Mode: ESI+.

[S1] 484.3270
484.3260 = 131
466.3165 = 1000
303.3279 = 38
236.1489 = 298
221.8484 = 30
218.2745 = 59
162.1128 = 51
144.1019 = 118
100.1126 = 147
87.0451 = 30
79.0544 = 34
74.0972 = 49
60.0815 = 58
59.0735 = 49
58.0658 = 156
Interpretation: Ion formula probably C26H46NO7+. Retention time: 6.5 min.
Peaks:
  484.3260 C26H46NO7+ precursor
  466.3165 C26H44NO6+
  162.1128 C7H16NO3+
  144.1019 C7H14NO2+
  100.1126 C6H14N+
  74.0972 C4H12N+
  60.0815 C3H10N+
  58.0658 C3H8N+

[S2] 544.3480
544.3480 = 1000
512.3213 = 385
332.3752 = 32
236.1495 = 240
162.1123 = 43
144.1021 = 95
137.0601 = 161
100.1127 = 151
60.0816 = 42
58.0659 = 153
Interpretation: Small ions: 144.1021 C7H14NO2+, 137.0601 C8H9O2+, 100.1127 C6H14N+. Retention time: 6.8 min.

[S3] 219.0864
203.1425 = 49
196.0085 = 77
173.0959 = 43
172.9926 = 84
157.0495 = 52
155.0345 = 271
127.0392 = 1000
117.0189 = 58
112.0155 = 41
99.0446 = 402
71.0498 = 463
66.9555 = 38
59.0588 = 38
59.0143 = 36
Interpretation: Likely formula C9H14O6 ([M+H]+, ion C9H15O6+). Retention time: 6.8 min.
Peaks:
  157.0495 C7H9O4+
  155.0345 C7H7O4+
  127.0392 C6H7O3+
  117.0189 C4H5O4+
  99.0446 C5H7O2+
  71.0498 C4H7O+

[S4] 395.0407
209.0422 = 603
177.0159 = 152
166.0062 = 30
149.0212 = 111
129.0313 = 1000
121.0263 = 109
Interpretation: Ranked ion formulas (unconfirmed): C15H16NaO9S+ (score 0.27, explains 100%); C17H11F3N2O4P+ (score 0.23, explains 100%). Retention time: 6.9 min.

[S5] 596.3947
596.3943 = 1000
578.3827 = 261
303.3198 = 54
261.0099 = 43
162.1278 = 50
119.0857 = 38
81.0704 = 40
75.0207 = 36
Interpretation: The ion is C36H54NO6+. A better scan would help confirm this. Retention time: 6.9 min.

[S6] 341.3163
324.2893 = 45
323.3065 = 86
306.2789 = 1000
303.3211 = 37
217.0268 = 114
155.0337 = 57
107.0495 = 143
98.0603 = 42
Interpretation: The ion is C20H41N2O2+. Retention time: 7.0 min.

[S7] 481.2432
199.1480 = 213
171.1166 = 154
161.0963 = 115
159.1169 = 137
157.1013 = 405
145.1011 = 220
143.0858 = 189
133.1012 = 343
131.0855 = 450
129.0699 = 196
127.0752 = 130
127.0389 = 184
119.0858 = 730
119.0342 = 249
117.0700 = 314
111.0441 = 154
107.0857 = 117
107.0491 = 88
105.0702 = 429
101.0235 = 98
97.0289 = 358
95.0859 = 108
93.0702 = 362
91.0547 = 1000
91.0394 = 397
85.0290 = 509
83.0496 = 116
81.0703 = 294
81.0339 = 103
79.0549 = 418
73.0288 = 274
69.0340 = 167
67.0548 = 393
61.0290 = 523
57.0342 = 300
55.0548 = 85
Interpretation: Ranked ion formulas (unconfirmed): C25H37O9+ (score 0.87, explains 88%). The first would be C25H36O9 as [M+H]+. Assuming C25H37O9+: fragments: 199.1480 C15H19+, 171.1166 C13H15+, 161.0963 C11H13O+, 159.1169 C12H15+, 157.1013 C12H13+, 145.1011 C11H13+, 143.0858 C11H11+, 133.1012 C10H13+, 131.0855 C10H11+, 129.0699 C10H9+, 127.0752 C7H11O2+, 127.0389 C6H7O3+, 119.0858 C9H11+, 119.0342 C4H7O4+, 117.0700 C9H9+, 111.0441 C6H7O2+, 107.0857 C8H11+, 107.0491 C7H7O+, 105.0702 C8H9+, 101.0235 C4H5O3+, 97.0289 C5H5O2+, 95.0859 C7H11+, 93.0702 C7H9+, 91.0547 C7H7+, 91.0394 C3H7O3+, 85.0290 C4H5O2+, 83.0496 C5H7O+, 81.0703 C6H9+, 81.0339 C5H5O+, 79.0549 C6H7+, 73.0288 C3H5O2+, 69.0340 C4H5O+, 67.0548 C5H7+, 61.0290 C2H5O2+, 57.0342 C3H5O+, 55.0548 C4H7+. Retention time: 7.0 min.

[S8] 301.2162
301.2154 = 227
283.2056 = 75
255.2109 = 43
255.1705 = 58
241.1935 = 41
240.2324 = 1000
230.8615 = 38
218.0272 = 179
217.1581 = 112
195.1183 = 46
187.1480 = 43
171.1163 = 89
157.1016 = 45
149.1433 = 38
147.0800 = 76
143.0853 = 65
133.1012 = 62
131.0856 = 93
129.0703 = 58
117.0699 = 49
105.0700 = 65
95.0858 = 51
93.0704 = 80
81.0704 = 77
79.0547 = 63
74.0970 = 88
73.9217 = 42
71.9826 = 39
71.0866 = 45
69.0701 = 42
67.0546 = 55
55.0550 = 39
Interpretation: Ion formula probably C20H29O2+. Much of the strong signal is not assigned to this ion. Retention time: 7.3 min.

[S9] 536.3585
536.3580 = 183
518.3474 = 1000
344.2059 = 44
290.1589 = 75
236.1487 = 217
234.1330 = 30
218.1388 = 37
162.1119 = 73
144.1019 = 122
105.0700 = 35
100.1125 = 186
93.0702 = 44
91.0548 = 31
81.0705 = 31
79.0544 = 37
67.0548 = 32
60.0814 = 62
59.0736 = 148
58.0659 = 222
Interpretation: Likely formula C30H49NO7 ([M+H]+, ion C30H50NO7+). Retention time: 7.4 min.

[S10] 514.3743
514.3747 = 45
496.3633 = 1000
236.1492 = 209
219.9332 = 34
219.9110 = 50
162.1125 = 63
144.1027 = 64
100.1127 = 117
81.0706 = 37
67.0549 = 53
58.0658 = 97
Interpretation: Likely formula C28H51NO7 ([M+H]+, ion C28H52NO7+). Retention time: 7.6 min.
Peaks:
  514.3747 C28H52NO7+ precursor
  496.3633 C28H50NO6+
  236.1492 C10H22NO5+
  162.1125 C7H16NO3+
  144.1027 C7H14NO2+
  100.1127 C6H14N+
  67.0549 C5H7+
  58.0658 C3H8N+

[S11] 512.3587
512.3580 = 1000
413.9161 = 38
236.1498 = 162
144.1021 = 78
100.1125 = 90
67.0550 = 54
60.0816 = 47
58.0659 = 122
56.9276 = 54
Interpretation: Small ions: 144.1021 C7H14NO2+, 100.1125 C6H14N+. Retention time: 7.8 min.

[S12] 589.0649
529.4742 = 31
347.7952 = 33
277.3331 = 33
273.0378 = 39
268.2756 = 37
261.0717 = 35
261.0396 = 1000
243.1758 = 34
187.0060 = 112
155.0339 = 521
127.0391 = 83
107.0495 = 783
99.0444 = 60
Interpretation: Small ions: 127.0391 C6H7O3+, 107.0495 C7H7O+, 99.0444 C5H7O2+. Retention time: 8.0 min.

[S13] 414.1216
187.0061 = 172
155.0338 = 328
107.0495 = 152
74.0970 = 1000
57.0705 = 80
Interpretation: Small ions: 107.0495 C7H7O+, 74.0970 C4H12N+, 57.0705 C4H9+. Retention time: 8.0 min.

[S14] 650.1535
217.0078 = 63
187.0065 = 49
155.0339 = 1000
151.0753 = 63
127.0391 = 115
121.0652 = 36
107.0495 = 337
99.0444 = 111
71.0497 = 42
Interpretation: Small ions: 127.0391 C6H7O3+, 107.0495 C7H7O+, 99.0444 C5H7O2+. Retention time: 8.0 min.

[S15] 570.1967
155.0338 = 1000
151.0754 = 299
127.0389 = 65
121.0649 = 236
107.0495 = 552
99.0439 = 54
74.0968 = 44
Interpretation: Small ions: 121.0649 C8H9O+, 107.0495 C7H7O+, 99.0439 C5H7O2+. Retention time: 8.0 min.

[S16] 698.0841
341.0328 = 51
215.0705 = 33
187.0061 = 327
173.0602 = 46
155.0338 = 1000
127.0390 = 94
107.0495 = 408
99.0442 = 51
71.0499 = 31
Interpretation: Small ions: 127.0390 C6H7O3+, 107.0495 C7H7O+, 99.0442 C5H7O2+. Retention time: 8.0 min.

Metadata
Source given for the study: environmental samples
Mass spectrometer: Q Exactive HF
Preparation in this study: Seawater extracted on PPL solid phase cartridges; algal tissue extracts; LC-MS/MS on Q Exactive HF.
Material: algal tissue extract
Setting: kelp forest site 1
Project: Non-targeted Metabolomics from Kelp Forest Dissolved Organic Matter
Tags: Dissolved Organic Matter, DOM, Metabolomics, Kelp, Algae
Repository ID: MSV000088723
